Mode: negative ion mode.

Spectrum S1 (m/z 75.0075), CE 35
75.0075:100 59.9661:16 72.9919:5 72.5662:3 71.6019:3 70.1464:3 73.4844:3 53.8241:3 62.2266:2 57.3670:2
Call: Reads as inorganic or metal-containing ion. This scan alone may not settle the call. Retention time: 519 s.

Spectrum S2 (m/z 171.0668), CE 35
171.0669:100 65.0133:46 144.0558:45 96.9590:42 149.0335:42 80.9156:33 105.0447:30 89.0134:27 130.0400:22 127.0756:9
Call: Tentative composition C9H7N4-. The call may need more than this one scan. Retention time: 535 s.
Peak formulas, by exact mass: m/z 171.0669 C9H7N4- (precursor) | m/z 144.0558 C8H6N3- (loss of HCN) | m/z 130.0400 C7H4N3- (loss of C2H3N) | m/z 105.0447 C6H5N2- (loss of C3H2N2) | m/z 65.0133 C3HN2-
Possible structures for C9H8N4 [M-H]- (probability): 0.11 2-(2-phenylhydrazinyl)propanedinitrile, N#CC(C#N)NNc1ccccc1 | 0.04 CC(CC(C#N)C#N)C(C#N)C#N (in silico) | 0.03 2-ethylpropane-1,1,3,3-tetracarbonitrile, CCC(C(C#N)C#N)C(C#N)C#N | 0.82 not listed

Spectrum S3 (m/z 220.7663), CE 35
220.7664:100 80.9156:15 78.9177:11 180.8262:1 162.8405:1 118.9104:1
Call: Reads as inorganic or metal-containing ion. Retention time: 546 s.

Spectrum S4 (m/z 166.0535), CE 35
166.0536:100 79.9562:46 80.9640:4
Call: Reads as inorganic or metal-containing ion. This scan alone may not settle the call. Retention time: 493 s.

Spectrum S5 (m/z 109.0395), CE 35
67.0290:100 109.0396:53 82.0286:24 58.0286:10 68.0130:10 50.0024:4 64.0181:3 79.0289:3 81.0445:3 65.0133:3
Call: Neutral losses: HCN to 82.0286, C2H2O to 67.0290. By mass alone: 82.0286 C4H4NO-, 68.0130 C3H2NO-, 67.0290 C3H3N2-. Retention time: 541 s.

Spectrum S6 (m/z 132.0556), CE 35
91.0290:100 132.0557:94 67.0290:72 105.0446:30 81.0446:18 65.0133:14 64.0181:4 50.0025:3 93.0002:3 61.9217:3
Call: Neutral losses: HCN to 105.0446. By mass alone: 105.0446 C6H5N2-, 91.0290 C5H3N2-. Retention time: 524 s.

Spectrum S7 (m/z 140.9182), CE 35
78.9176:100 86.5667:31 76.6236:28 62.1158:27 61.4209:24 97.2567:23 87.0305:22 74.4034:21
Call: Reads as inorganic or metal-containing ion. This scan alone may not settle the call. Retention time: 544 s.

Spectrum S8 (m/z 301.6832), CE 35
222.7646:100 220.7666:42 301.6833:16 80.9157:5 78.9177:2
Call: Reads as inorganic or metal-containing ion. Retention time: 551 s.

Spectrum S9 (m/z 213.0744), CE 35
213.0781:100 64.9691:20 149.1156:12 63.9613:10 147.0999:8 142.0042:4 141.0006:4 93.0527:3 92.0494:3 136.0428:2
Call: By mass alone: 92.0494 C6H6N-. The spectrum may be mixed. Retention time: 507 s.

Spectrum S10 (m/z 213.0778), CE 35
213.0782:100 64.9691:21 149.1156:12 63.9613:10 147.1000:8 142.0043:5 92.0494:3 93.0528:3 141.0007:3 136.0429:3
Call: By mass alone: 92.0494 C6H6N-. Retention time: 553 s.

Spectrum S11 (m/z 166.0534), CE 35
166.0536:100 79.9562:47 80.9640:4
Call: Reads as inorganic or metal-containing ion. This scan alone may not settle the call. Retention time: 504 s.

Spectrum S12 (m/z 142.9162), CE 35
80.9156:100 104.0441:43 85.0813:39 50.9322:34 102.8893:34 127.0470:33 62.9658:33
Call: Reads as inorganic or metal-containing ion. This scan alone may not settle the call. Retention time: 544 s.

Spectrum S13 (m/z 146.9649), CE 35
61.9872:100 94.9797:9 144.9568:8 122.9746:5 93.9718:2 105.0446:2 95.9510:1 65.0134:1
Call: Reads as inorganic or metal-containing ion. This scan alone may not settle the call. Retention time: 499 s.

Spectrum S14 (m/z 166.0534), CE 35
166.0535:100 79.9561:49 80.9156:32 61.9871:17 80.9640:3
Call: Reads as inorganic or metal-containing ion. Retention time: 538 s.

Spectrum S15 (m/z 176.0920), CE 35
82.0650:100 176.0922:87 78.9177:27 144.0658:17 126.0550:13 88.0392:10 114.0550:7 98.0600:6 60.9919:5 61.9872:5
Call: Tentative formulas, best first: C7H14NO4- (78% of fragment height). If C7H14NO4-: assigned ions: 144.0658 C6H10NO3-, 126.0550 C6H8NO2-, 114.0550 C5H8NO2-, 98.0600 C5H8NO-, 88.0392 C3H6NO2-, 82.0650 C5H8N-, 60.9919 CHO3-. Retention time: 528 s.

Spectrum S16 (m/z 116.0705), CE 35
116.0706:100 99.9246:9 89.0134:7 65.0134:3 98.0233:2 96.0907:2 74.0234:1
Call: Tentative composition C5H10NO2-. Retention time: 554 s.

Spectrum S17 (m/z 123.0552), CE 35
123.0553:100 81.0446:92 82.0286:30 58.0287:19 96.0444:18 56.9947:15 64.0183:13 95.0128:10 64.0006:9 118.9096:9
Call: Neutral losses: HCN to 96.0444, C2H2O to 81.0446. By mass alone: 96.0444 C5H6NO-, 82.0286 C4H4NO-, 81.0446 C4H5N2-, 64.0183 C4H2N-. Retention time: 547 s.

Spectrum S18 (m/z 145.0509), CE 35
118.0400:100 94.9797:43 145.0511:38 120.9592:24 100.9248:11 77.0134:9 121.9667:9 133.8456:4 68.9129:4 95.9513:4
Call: Neutral losses: HCN to 118.0400. By mass alone: 118.0400 C6H4N3-. Retention time: 504 s.

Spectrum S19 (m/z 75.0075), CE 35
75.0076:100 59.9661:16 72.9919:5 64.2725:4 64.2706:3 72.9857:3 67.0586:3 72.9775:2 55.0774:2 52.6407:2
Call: Reads as inorganic or metal-containing ion. This scan alone may not settle the call. Retention time: 530 s.

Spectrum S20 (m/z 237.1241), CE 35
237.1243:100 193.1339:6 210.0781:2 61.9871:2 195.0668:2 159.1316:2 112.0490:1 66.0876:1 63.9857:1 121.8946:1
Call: Reads as inorganic or metal-containing ion. This scan alone may not settle the call. Retention time: 517 s.

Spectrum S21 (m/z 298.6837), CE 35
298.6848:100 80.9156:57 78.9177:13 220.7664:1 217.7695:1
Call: Reads as inorganic or metal-containing ion. Retention time: 545 s.

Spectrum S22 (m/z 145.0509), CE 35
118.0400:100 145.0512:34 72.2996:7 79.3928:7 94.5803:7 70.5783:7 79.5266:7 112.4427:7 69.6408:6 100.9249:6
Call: Tentative composition C6H9O4-. This scan alone may not settle the call. Some main peaks are unassigned, so the spectrum may be mixed. Retention time: 540 s.

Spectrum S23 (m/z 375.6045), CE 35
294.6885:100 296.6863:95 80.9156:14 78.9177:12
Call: Reads as inorganic or metal-containing ion. Retention time: 554 s.

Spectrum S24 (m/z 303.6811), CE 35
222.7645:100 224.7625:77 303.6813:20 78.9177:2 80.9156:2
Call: Reads as inorganic or metal-containing ion. Retention time: 550 s.

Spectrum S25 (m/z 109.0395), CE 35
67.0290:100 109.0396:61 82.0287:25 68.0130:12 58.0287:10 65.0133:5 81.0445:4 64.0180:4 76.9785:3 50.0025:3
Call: Neutral losses: HCN to 82.0287, C2H2O to 67.0290. By mass alone: 82.0287 C4H4NO-, 68.0130 C3H2NO-, 67.0290 C3H3N2-. Retention time: 518 s.

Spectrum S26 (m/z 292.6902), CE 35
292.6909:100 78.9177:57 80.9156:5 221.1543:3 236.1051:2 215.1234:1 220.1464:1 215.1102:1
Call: Reads as inorganic or metal-containing ion. Retention time: 546 s.

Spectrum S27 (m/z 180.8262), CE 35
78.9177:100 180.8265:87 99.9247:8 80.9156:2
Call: Reads as inorganic or metal-containing ion. Retention time: 542 s.

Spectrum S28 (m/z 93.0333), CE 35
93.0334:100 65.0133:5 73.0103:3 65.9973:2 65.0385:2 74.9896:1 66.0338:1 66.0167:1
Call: Neutral losses: CO to 65.0385. By mass alone: 65.0385 C5H5-. Retention time: 516 s.

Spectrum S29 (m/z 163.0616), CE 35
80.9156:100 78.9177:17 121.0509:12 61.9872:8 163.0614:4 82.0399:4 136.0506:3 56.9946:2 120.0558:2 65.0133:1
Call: Tentative composition C7H7N4O-. This ion alone may not settle the call. Some main peaks are unassigned, so the spectrum may be mixed. The spectrum may be mixed. Retention time: 548 s.

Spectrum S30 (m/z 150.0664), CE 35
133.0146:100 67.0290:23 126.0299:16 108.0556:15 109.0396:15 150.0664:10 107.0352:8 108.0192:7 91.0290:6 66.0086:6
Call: Tentative composition C7H8N3O-. The spectrum may be mixed. Retention time: 517 s.

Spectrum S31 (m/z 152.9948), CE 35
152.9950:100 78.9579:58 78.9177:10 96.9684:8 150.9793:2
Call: Reads as inorganic or metal-containing ion. Retention time: 546 s.

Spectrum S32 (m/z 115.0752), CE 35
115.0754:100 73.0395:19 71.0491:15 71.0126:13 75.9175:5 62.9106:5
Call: By mass alone: 73.0395 C2H5N2O-, 71.0126 C3H3O2-. Retention time: 521 s.

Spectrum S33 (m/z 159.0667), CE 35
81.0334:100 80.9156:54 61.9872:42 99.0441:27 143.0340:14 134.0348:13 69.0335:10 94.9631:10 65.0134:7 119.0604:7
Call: Tentative composition C7H11O4-. The spectrum may be mixed. Retention time: 517 s.
Peak formulas, by exact mass: m/z 143.0340 C6H7O4- (loss of CH4) | m/z 99.0441 C5H7O2- (loss of C2H4O2) | m/z 81.0334 C5H5O- (loss of C2H6O3) | m/z 69.0335 C4H5O- (loss of C3H6O3)

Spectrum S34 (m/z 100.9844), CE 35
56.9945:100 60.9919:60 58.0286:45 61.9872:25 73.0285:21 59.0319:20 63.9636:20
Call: Neutral losses: CO2 to 56.9945. Retention time: 525 s.

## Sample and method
Instrument: Q Exactive
Study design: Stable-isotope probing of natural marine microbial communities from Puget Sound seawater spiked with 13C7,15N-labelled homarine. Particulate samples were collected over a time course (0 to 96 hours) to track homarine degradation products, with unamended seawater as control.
Preparation in this study: Particulate cells on PVDF filters extracted by mechanical and chemical disruption; ZIC-pHILIC column, polarity switching, Q Exactive HF-X Orbitrap, DDA, 60,000 resolution, m/z 60-900.
Run details: setting: Puget Sound seawater, 8 m depth, summer; dose: 90 nM; treatment: 13C7,15N-labelled homarine; material: marine particulate matter on filter; latitude and longitude as deposited: 48.15 N, 123.01 W; method: HILIC negative mode DDA; time: 24 hours
Project: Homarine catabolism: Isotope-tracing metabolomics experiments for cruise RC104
